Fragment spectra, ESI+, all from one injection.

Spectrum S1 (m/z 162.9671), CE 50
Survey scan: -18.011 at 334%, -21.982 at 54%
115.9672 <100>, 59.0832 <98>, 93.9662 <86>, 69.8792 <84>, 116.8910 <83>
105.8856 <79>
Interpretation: Likely inorganic or metal-containing ion. Confidence 0.65. Retention 440 s.

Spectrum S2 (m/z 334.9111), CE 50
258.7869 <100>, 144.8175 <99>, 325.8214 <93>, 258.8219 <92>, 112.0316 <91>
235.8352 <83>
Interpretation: Likely inorganic or metal-containing ion. Confidence 0.65. Retention 440 s.

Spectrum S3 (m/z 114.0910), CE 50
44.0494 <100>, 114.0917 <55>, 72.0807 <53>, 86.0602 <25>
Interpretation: Likely formula C6H11NO ([M+H]+, ion C6H12NO+). Confidence 0.87. The spectrum may be mixed. Retention 460 s.
Assigned peaks: 114.0917: C6H12NO+ precursor | 86.0602: C4H8NO+ (C2H4 lost) | 72.0807: C4H10N+ (C2H2O lost) | 44.0494: C2H6N+ (C4H6O lost)
Candidates, with the chance of each: N-acetylpyrrolidine, CC(=O)N1CCCC1 as [M+H]+, p=5% | N-ethyl-N-(2-hydroxyethyl)acetamide, CCN(CCO)C(C)=O as [M+H-H2O]+ (in silico), p=5% | other, p=90%

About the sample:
Instrument: Thermo Orbitrap Exploris 240
Run type: blank
Study: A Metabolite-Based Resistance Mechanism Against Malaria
